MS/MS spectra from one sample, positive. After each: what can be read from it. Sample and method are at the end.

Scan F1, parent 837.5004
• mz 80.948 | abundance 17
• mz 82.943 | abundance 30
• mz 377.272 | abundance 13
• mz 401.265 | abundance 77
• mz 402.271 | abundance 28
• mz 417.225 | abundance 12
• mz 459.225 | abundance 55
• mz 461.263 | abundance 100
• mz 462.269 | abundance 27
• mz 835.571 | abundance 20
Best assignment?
Tentative composition C44H79KO10P+. Another ion of the same compound would help confirm this. Elutes at 484 s.

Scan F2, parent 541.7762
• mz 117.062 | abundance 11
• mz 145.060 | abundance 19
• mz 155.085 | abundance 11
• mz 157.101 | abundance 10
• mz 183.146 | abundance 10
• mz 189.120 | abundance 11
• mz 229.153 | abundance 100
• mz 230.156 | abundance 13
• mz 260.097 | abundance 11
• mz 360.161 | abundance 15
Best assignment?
Fragments with one fitting formula: 157.101 C12H13+, 155.085 C12H11+, 145.060 C5H9N2O3+. Elutes at 202 s.

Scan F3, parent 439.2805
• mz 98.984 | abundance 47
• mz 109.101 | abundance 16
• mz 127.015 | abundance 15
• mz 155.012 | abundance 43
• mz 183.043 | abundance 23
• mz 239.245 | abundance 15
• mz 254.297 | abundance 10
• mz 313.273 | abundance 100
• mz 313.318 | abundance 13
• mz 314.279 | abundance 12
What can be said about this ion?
C21H44O7P+; most likely C21H43O7P as [M+H]+. No structure assigned. Elutes at 473 s.
Candidates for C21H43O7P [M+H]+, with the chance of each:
0.38 CCCCCCCCCCCCCCCC(=O)OCC(O)COP(=O)(O)OCC
0.19 CCCCCCCCCCCCCCCC(=O)OCC(O)COP(=O)(OC)OC
0.43 not listed
Peaks:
98.984 = H4O4P+
109.101 = C8H13+
127.015 = C2H8O4P+
313.273 = C19H37O3+

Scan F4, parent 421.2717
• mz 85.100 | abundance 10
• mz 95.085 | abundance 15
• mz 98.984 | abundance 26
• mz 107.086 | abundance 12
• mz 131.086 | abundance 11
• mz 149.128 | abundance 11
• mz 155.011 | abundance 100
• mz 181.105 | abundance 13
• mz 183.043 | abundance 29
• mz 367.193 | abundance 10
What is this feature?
Tentative composition C21H42O6P+. Elutes at 475 s.
Candidates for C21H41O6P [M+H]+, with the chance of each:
0.19 CCCCCCCC=CCCCCCCCCC1OCC(COP(=O)(O)O)O1
0.14 CPA(18:0/0:0), CCCCCCCCCCCCCCCCCC(=O)OCC1COP(=O)(O)O1
0.11 CCCCCCCCC=CCCCCCCCC1OCC(COP(=O)(O)O)O1
0.06 CCCCCCCCCCCCCCCC(=O)OC=CCOP(=O)(O)OCC
0.50 not listed
Peaks:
95.085 = C7H11+
98.984 = H4O4P+
107.086 = C8H11+
131.086 = C10H11+
155.011 = C3H8O5P+
183.043 = C5H12O5P+

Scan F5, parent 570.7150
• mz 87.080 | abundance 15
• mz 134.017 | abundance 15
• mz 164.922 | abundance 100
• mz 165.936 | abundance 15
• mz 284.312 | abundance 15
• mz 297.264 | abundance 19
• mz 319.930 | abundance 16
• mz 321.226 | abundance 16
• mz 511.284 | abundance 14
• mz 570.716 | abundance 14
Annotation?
Unknown. Elutes at 642 s.

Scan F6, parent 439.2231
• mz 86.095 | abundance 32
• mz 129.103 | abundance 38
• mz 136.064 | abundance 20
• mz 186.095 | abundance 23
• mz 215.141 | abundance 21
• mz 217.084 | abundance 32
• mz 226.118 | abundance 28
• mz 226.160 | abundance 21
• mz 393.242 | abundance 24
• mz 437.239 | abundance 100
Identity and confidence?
Fragments with one fitting formula: 129.103 C6H13N2O+. Elutes at 183 s.

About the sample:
Organism: Mus musculus
Instrument: maXis
Study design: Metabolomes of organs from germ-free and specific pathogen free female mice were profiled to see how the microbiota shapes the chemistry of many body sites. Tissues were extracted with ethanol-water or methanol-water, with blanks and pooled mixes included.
Health: healthy
Method: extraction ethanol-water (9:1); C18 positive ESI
Genotype: germ free
Extract: ethanol-water (9:1)
Sex: female
Data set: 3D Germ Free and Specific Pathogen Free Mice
